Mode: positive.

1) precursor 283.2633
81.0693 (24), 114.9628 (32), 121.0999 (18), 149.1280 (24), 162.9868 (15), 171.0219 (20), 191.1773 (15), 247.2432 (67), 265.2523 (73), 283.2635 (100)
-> Ion formula C18H35O2+; adduct and structure open. Possibly formed in the source. RT 3.0 min.

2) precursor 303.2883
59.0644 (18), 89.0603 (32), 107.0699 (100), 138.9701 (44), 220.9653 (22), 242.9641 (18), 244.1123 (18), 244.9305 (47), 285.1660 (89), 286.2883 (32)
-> Small ions: 107.0699 C4H11O3+, 89.0603 C4H9O2+. Commonly read as 89.0603 (polyethylene glycol unit), though other structures fit. RT 2.8 min.

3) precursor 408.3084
149.0232 (100, C8H5O3+), 167.0353 (25), 221.1744 (28, C11H25O4+), 250.1777 (41), 266.1704 (19), 279.1587 (12, C16H23O4+), 391.2815 (65, C24H39O4+ (loss of NH3)), 391.3035 (22), 391.3497 (12), 408.3124 (71, C24H42NO4+ precursor)
-> Likely formula C24H38O4 ([M+NH4]+, ion C24H42NO4+). Likely class: Benzene and substituted derivatives. (p = 0.84). RT 3.0 min.
Ranked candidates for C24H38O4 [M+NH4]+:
  Bis(2-ethylhexyl) terephthalate, CCCCC(CC)COC(=O)c1ccc(C(=O)OCC(CC)CCCC)cc1, p=0.30
  bis(2-ethylhexyl) benzene-1,3-dicarboxylate, CCCCC(CC)COC(=O)c1cccc(C(=O)OCC(CC)CCCC)c1, p=0.09
  dioctyl benzene-1,4-dicarboxylate, CCCCCCCCOC(=O)c1ccc(C(=O)OCCCCCCCC)cc1, p=0.06
  bis(6-methylheptyl) benzene-1,3-dicarboxylate, CC(C)CCCCCOC(=O)c1cccc(C(=O)OCCCCCC(C)C)c1, p=0.04
  dioctyl benzene-1,3-dicarboxylate, CCCCCCCCOC(=O)c1cccc(C(=O)OCCCCCCCC)c1, p=0.04
  other, p=0.47

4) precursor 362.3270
57.0723 (4), 71.0862 (3), 95.0856 (4), 109.1010 (3), 123.1163 (2), 253.2525 (25, C17H33O+), 271.2634 (6, C17H35O2+ (loss of C3H9NO2)), 327.2900 (100, C20H39O3+ (loss of H2O + NH3)), 345.3000 (63, C20H41O4+ (loss of NH3)), 362.3269 (15, C20H44NO4+ precursor)
-> Probably MG 17:0, C20H40O4, as [M+NH4]+. (p = 0.83). RT 3.1 min.

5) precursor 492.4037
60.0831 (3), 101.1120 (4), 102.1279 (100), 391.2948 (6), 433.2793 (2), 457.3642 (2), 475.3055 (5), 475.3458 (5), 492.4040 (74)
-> Best ion formula, uncertain: C30H54NO4+. This scan alone may not settle the call. (p = 0.79). RT 3.4 min.

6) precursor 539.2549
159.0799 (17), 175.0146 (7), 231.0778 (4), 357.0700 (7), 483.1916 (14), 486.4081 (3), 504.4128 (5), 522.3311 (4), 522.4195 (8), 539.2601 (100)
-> Losses from the precursor: C4H8 to 483.1916. RT 2.9 min.

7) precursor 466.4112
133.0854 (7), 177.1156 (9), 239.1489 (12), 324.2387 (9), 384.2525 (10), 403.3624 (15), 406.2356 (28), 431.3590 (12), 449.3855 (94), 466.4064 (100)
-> Best ion formula, uncertain: C25H56NO6+. The call may need more than this one scan. RT 3.1 min.

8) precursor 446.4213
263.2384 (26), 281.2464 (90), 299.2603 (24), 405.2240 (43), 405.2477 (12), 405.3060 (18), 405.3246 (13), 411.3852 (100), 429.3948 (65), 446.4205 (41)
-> Losses from the precursor: NH3 to 429.3948. RT 3.2 min.

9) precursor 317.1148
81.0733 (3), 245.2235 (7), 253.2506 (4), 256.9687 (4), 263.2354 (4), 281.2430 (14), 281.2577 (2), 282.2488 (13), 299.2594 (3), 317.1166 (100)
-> No annotation. RT 3.1 min.

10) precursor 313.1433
91.0543 (74, C7H7+), 121.0276 (2), 149.0223 (100, C8H5O3+), 205.0879 (31), 271.9488 (3), 281.2446 (7), 295.2373 (4)
-> [M+H]+ of C19H20O4; probably Benzyl butyl phthalate, CCCCOC(=O)c1ccccc1C(=O)OCc1ccccc1 or a near isomer. Likely class: Benzene and substituted derivatives. (p = 0.81). RT 3.0 min.
Ranked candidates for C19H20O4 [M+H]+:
  Benzyl butyl phthalate, CCCCOC(=O)c1ccccc1C(=O)OCc1ccccc1, p=0.45
  other, p=0.55

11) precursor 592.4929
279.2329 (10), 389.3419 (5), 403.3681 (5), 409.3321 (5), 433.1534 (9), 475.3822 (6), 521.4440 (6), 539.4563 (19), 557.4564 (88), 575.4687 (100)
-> Tentative formulas, best first: C36H66NO5+ (score 0.91, explains 55%). Assuming C36H66NO5+: fragment formulas: 575.4687 C36H63O5+, 557.4564 C36H61O4+, 409.3321 C25H45O4+, 389.3419 C26H45O2+. RT 2.9 min.

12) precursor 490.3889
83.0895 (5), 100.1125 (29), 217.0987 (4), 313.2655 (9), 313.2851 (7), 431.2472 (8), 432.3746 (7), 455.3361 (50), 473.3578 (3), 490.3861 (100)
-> Best ion formula, uncertain: C30H52NO4+. This scan alone may not settle the call. RT 3.4 min.

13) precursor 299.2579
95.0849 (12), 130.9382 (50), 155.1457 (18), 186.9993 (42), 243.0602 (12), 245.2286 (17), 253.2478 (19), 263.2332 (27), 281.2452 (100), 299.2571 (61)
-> Ion formula C18H35O3+; adduct and structure open. This scan alone may not settle the call. RT 2.9 min.

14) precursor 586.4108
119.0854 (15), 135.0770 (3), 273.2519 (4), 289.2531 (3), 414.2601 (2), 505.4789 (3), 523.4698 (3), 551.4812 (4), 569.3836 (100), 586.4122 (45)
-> Losses from the precursor: NH3 to 569.3836. Small ions: 119.0854 C9H11+. RT 3.5 min.

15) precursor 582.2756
159.0777 (2), 215.1405 (3), 223.0502 (5), 279.1157 (8, C22H15+), 335.1858 (2), 453.1140 (6), 509.1827 (28, C25H35O7P2+ (loss of C4H11N)), 563.4323 (2), 565.2496 (100, C29H43O7P2+ (loss of NH3)), 582.2736 (26, C29H46NO7P2+ precursor)
-> Best ion formula, uncertain: C29H46NO7P2+. (p = 0.59). RT 3.4 min.

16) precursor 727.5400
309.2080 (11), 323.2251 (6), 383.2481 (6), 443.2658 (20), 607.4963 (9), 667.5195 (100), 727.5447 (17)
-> Tentative formulas, best first: C40H76N2O7P+ (score 0.32, explains 100%); C38H81O8P2+ (score 0.18, explains 100%). RT 3.2 min.

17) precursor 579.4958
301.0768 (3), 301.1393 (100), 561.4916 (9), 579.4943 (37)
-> Tentative formulas, best first: C31H67N2O7+ (score 0.09, explains 74%). RT 2.9 min.

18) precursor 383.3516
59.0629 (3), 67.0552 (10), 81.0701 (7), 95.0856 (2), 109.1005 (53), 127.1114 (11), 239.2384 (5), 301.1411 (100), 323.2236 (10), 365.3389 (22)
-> Best ion formula, uncertain: C24H47O3+. RT 3.6 min.

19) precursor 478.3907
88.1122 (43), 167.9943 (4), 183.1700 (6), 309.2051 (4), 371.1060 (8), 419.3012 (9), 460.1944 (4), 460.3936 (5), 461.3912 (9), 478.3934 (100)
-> Small ions: 88.1122 C5H14N+. Tentative formulas, best first: C29H52NO4+ (score 0.30, explains 32%). RT 3.1 min.

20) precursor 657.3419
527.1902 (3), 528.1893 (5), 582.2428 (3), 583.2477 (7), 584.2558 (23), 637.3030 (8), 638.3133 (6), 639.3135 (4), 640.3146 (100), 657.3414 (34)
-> Losses from the precursor: NH3 to 640.3146. Tentative formulas, best first: C41H45N4O4+ (score 0.15, explains 59%); C38H46FN4O5+ (score 0.09, explains 59%). RT 2.7 min.

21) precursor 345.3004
57.0709 (6), 71.0875 (6), 85.0991 (4), 95.0855 (4, C7H11+), 253.2515 (24, C17H33O+ (loss of C3H8O3)), 271.2616 (8, C17H35O2+ (loss of C3H6O2)), 285.1635 (5), 327.2896 (100, C20H39O3+ (loss of H2O)), 328.0844 (15), 345.2967 (35, C20H41O4+ precursor)
-> Tentatively the lipid MG 17:0 (C20H40O4, [M+H]+). This scan alone may not settle the call. (p = 0.52). RT 3.1 min.

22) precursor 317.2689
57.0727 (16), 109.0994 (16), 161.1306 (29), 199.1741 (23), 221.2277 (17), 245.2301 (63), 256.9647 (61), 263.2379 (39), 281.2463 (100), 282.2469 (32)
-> Ion formula C18H37O4+; adduct and structure open. This scan alone may not settle the call. RT 3.0 min.

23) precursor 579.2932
301.1400 (100, C16H22NaO4+), 391.3741 (3), 543.4888 (2), 561.4863 (24), 579.2902 (25, C32H44NaO8+ precursor)
-> Best ion formula, uncertain: C32H44NaO8+. This scan alone may not settle the call. (p = 0.78). RT 3.1 min.

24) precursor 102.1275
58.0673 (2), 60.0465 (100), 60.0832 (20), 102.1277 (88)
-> Best ion formula, uncertain: C6H16N+. RT 2.9 min.

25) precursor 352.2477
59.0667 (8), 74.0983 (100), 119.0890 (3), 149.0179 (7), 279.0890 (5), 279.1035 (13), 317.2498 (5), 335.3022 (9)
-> Ion formula C20H34NO4+; adduct and structure open. This scan alone may not settle the call. RT 3.0 min.

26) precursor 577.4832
391.3619 (5), 405.3745 (8), 419.3898 (6, C28H51O2+), 435.3489 (5), 449.3680 (4), 477.3851 (4), 523.4408 (3), 541.4536 (5), 559.4727 (62, C36H63O4+ (loss of H2O)), 577.4841 (100, C36H65O5+ precursor)
-> Likely formula C36H64O5 ([M+H]+, ion C36H65O5+). This scan alone may not settle the call. (p = 0.71). RT 3.2 min.

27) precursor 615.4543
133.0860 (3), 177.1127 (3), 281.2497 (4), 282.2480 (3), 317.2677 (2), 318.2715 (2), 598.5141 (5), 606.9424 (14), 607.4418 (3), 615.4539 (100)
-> Small ions: 133.0860 C6H13O3+. Commonly read as 133.0860 (polyethylene glycol unit), though other structures fit. RT 3.5 min.

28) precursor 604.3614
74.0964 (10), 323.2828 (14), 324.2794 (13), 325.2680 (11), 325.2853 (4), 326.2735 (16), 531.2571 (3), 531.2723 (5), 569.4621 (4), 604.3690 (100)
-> Small ions: 74.0964 C4H12N+. RT 2.8 min.

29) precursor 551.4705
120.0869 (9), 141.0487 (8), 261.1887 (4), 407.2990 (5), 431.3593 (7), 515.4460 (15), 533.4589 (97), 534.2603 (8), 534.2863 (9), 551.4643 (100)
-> Losses from the precursor: H2O to 533.4589, 2 H2O to 515.4460. RT 3.0 min.

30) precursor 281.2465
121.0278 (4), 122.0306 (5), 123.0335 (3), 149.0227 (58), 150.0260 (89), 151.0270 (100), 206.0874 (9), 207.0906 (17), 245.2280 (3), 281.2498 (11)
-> Best ion formula, uncertain: C18H33O2+. Possibly formed in the source. Some main peaks are unassigned, so the spectrum may be mixed. RT 2.9 min.

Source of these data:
Study design: Plasma from patients in an intensive weight management clinic was profiled by untargeted metabolomics. Patients differed in glycemic status (normoglycemic, pre-diabetic, diabetic) and in the presence of neuropathy. The design supports comparing these groups.
Sample metadata: method: reversed-phase LC-MS QTOF positive mode; run type: pooled QC
Data set: Metabolomics Workbench ST000744 - GNPS - Metabolomics of intensive weight management clinic (IWMC) weight loss
Accession: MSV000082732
